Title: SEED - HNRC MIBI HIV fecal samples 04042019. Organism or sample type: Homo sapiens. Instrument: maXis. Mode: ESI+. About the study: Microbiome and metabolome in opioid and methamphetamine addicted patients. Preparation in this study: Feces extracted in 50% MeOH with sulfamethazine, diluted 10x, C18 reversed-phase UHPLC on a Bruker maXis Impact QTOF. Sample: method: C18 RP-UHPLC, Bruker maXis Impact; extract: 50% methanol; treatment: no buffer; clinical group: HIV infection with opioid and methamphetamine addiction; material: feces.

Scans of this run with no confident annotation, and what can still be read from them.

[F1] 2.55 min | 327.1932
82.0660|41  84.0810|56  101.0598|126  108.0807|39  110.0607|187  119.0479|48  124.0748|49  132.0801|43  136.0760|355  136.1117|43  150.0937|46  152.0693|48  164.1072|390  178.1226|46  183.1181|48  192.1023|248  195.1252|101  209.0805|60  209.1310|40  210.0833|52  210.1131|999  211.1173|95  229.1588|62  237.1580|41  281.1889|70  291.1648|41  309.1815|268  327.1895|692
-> Ranked ion formulas (unconfirmed): C16H27N2O5+ 0.42. Low-mass fragments fit 164.1072 C10H14NO+, 136.0760 C8H10NO+, 110.0607 C6H8NO+, 101.0598 C5H9O2+, 84.0810 C5H10N+. Possible markers: 136.0760 (tyrosine immonium).

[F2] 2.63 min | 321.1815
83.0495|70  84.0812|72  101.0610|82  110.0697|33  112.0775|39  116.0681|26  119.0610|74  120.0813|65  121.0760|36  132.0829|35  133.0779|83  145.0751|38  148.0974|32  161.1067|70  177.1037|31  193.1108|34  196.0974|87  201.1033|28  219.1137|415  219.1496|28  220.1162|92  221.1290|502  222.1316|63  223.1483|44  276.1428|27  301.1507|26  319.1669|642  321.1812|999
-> Best ion formula, uncertain: C17H25N2O4+. Confidence 0.50.
Peak assignments: 321.1812 = C17H25N2O4+ (precursor) | 221.1290 = C12H17N2O2+ | 219.1496 = C13H19N2O+ | 219.1137 = C12H15N2O2+ | 201.1033 = C12H13N2O+ | 196.0974 = C10H14NO3+ | 161.1067 = C10H13N2+ | 148.0974 = C6H14NO3+ | 121.0760 = C7H9N2+ | 120.0813 = C8H10N+ | 119.0610 = C7H7N2+ | 84.0812 = C5H10N+ | 83.0495 = C5H7O+

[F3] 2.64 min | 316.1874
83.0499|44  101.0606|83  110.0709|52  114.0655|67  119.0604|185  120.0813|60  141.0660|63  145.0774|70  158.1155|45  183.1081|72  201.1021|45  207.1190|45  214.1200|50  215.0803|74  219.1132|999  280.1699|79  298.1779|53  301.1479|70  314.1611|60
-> Ranked ion formulas (unconfirmed): C14H26N3O5+ 0.81. Top candidate: [M+H]+ of C14H25N3O5. Under C14H26N3O5+: fragments: 298.1779 C14H24N3O4+, 219.1132 C12H15N2O2+, 201.1021 C12H13N2O+, 141.0660 C6H9N2O2+, 120.0813 C8H10N+, 119.0604 C7H7N2+, 114.0655 C4H8N3O+, 110.0709 C5H8N3+, 101.0606 C5H9O2+, 83.0499 C5H7O+.

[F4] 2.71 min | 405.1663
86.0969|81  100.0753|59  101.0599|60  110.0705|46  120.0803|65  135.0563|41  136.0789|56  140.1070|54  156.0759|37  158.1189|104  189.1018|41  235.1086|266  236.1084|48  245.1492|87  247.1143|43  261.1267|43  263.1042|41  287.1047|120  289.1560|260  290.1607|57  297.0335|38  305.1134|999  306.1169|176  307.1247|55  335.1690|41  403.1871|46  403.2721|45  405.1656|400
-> Low-mass fragments fit 120.0803 C8H10N+, 101.0599 C5H9O2+, 86.0969 C5H12N+.

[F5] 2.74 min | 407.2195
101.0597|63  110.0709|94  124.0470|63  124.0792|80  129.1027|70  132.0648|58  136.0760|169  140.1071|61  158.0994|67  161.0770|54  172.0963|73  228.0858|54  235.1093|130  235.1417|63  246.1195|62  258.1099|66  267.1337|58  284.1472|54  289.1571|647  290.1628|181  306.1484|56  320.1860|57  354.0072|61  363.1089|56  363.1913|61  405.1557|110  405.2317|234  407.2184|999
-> Low-mass fragments fit 140.1071 C8H14NO+, 136.0760 C8H10NO+, 129.1027 C6H13N2O+, 110.0709 C5H8N3+. Possible markers: 136.0760 (tyrosine immonium).

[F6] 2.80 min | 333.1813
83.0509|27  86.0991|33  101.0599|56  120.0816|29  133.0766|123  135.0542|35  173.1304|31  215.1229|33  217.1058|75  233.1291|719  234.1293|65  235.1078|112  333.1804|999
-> Ranked ion formulas (unconfirmed): C18H25N2O4+ 0.54. Top candidate: [M+H]+ of C18H24N2O4. Under C18H25N2O4+: main product ions: 235.1078 C12H15N2O3+, 234.1293 C17H16N+, 233.1291 C13H17N2O2+, 133.0766 C8H9N2+, 120.0816 C8H10N+, 101.0599 C5H9O2+.

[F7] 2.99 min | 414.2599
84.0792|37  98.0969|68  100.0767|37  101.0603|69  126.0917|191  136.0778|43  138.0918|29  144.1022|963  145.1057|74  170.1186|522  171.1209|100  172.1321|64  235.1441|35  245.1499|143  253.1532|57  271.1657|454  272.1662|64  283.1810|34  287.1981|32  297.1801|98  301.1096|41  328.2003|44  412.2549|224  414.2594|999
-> Ranked ion formulas (unconfirmed): C20H36N3O6+ 0.39. Low-mass fragments fit 170.1186 C9H16NO2+, 144.1022 C7H14NO2+, 126.0917 C7H12NO+, 101.0603 C5H9O2+, 98.0969 C6H12N+.

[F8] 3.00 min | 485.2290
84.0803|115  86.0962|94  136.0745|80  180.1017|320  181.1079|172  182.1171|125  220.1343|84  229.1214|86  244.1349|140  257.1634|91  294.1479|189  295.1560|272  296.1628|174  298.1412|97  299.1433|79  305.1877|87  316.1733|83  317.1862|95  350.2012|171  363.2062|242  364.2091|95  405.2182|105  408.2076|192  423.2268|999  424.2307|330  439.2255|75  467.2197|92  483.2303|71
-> Low-mass fragments fit 86.0962 C5H12N+, 84.0803 C5H10N+.

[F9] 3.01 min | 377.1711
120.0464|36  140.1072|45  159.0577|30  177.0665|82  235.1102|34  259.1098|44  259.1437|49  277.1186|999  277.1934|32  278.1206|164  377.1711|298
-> Best ion formula, uncertain: C19H25N2O6+. Confidence 0.56.
Peak assignments: 377.1711 = C19H25N2O6+ (precursor) | 277.1186 = C14H17N2O4+ | 259.1437 = C15H19N2O2+ | 177.0665 = C9H9N2O2+ | 140.1072 = C8H14NO+

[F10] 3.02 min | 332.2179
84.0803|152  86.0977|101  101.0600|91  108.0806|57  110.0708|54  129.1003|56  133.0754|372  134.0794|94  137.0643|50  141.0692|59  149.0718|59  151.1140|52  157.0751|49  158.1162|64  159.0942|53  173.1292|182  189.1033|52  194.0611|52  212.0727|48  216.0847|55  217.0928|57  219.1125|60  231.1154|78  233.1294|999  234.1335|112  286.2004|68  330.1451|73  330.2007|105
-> Likely formula C15H29N3O5 ([M+H]+, ion C15H30N3O5+). A better scan would help confirm this. Confidence 0.90.
Ranked candidates for C15H29N3O5 [M+H]+: Ser-Leu-Leu, CC(C)CC(NC(=O)C(CC(C)C)NC(=O)C(N)CO)C(=O)O: 0.06 | Ser-Leu-Ile, CCC(C)C(NC(=O)C(CC(C)C)NC(=O)C(N)CO)C(=O)O: 0.04 | Ser-Ile-Ile, CCC(C)C(NC(=O)C(NC(=O)C(N)CO)C(C)CC)C(=O)O: 0.04 | Ser-Ile-Leu, CCC(C)C(NC(=O)C(N)CO)C(=O)NC(CC(C)C)C(=O)O: 0.03 | not listed: 0.83
Peak assignments: 233.1294 = C13H17N2O2+ | 219.1125 = C12H15N2O2+ | 173.1292 = C8H17N2O2+ | 149.0718 = C8H9N2O+ | 141.0692 = C11H9+ | 133.0754 = C8H9N2+ | 110.0708 = C5H8N3+ | 108.0806 = C7H10N+ | 101.0600 = C5H9O2+ | 84.0803 = C5H10N+

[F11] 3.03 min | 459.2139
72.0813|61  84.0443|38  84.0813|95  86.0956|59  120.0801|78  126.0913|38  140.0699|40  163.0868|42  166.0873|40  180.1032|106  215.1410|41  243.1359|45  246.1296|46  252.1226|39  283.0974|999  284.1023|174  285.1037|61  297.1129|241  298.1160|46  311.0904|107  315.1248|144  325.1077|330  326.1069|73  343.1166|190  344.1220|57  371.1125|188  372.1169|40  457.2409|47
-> Low-mass fragments fit 84.0813 C5H10N+, 72.0813 C4H10N+.

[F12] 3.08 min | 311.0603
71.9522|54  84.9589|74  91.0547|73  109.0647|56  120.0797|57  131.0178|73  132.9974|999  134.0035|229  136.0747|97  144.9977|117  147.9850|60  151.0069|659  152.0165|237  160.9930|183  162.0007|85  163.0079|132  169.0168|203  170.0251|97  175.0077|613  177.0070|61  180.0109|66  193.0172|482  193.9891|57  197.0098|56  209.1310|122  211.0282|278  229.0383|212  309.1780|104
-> Probably not a sample metabolite as such: calcium adduct ion, CaC13H18NO3Cl+. Confidence 0.50.

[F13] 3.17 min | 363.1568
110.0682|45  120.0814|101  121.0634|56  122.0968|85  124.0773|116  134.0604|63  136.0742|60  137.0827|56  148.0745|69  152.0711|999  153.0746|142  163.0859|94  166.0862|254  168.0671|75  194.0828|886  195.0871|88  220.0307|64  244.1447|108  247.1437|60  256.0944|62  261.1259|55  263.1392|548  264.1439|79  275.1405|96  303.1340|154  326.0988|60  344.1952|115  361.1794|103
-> Likely formula C18H22N2O6 ([M+H]+, ion C18H23N2O6+). Confidence 0.74.
Peak assignments: 303.1340 = C16H19N2O4+ | 275.1405 = C15H19N2O3+ | 263.1392 = C14H19N2O3+ | 247.1437 = C14H19N2O2+ | 166.0862 = C9H12NO2+ | 163.0859 = C9H11N2O+ | 152.0711 = C8H10NO2+ | 134.0604 = C8H8NO+ | 122.0968 = C8H12N+ | 120.0814 = C8H10N+

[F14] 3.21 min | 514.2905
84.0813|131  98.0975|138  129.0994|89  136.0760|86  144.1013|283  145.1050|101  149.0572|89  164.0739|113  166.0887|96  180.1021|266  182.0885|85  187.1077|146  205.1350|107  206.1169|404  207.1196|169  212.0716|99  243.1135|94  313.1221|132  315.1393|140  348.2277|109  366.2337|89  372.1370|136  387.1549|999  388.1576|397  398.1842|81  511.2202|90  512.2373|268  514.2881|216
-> Low-mass fragments fit 136.0760 C8H10NO+, 84.0813 C5H10N+.

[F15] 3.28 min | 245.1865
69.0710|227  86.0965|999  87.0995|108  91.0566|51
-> Likely formula C12H24N2O3 ([M+H]+, ion C12H25N2O3+). Likely class: Carboxylic acids and derivatives. Confidence 0.81.
Ranked candidates for C12H24N2O3 [M+H]+: Leucylleucine, CC(C)CC(N)C(=O)NC(CC(C)C)C(=O)O: 0.27 | H-Leu-Ile-OH, CCC(C)C(NC(=O)C(N)CC(C)C)C(=O)O: 0.08 | H-Ile-Leu-OH, CCC(C)C(N)C(=O)NC(CC(C)C)C(=O)O: 0.06 | not listed: 0.59
Peak assignments: 86.0965 = C5H12N+ | 69.0710 = C5H9+

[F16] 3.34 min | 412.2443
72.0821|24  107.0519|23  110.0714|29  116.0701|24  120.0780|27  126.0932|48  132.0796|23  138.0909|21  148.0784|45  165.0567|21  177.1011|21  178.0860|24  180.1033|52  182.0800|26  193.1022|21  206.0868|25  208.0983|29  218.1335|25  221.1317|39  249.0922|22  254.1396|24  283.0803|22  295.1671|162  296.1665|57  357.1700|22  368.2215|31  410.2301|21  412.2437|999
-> Low-mass fragments fit 116.0701 C5H10NO2+, 110.0714 C5H8N3+. Possible markers: 110.0714 (histidine immonium).

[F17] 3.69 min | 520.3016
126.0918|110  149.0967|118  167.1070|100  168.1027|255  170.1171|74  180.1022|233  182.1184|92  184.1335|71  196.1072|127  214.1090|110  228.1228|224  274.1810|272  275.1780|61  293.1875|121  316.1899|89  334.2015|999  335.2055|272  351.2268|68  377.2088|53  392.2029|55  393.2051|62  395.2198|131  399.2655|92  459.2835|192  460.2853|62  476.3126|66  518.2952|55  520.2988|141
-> Low-mass fragments fit 168.1027 C9H14NO2+, 149.0967 C10H13O+, 126.0918 C7H12NO+.

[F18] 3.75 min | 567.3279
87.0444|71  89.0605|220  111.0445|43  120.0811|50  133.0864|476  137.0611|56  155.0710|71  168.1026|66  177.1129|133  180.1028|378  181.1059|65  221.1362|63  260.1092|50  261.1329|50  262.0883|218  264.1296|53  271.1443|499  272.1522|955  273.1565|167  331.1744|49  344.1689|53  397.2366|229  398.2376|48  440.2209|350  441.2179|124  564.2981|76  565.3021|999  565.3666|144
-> Low-mass fragments fit 168.1026 C9H14NO2+, 155.0710 C8H11O3+, 133.0864 C6H13O3+, 120.0811 C8H10N+, 89.0605 C4H9O2+, 87.0444 C4H7O2+. Possible markers: 133.0864 (polyethylene glycol unit), 89.0605 (polyethylene glycol unit).

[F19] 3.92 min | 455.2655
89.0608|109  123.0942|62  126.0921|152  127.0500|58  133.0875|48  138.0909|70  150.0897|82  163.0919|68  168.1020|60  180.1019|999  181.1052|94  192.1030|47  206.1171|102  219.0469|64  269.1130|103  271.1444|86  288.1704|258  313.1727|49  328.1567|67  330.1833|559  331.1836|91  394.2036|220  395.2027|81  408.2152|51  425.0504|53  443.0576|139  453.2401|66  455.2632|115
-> Best ion formula, uncertain: C25H35N4O4+. Confidence 0.56.
Peak assignments: 455.2632 = C25H35N4O4+ (precursor) | 394.2036 = C24H28NO4+ | 288.1704 = C16H22N3O2+ | 271.1444 = C16H19N2O2+ | 206.1171 = C12H16NO2+ | 192.1030 = C11H14NO2+ | 180.1019 = C10H14NO2+ | 168.1020 = C9H14NO2+ | 138.0909 = C8H12NO+ | 127.0500 = C5H7N2O2+ | 126.0921 = C7H12NO+
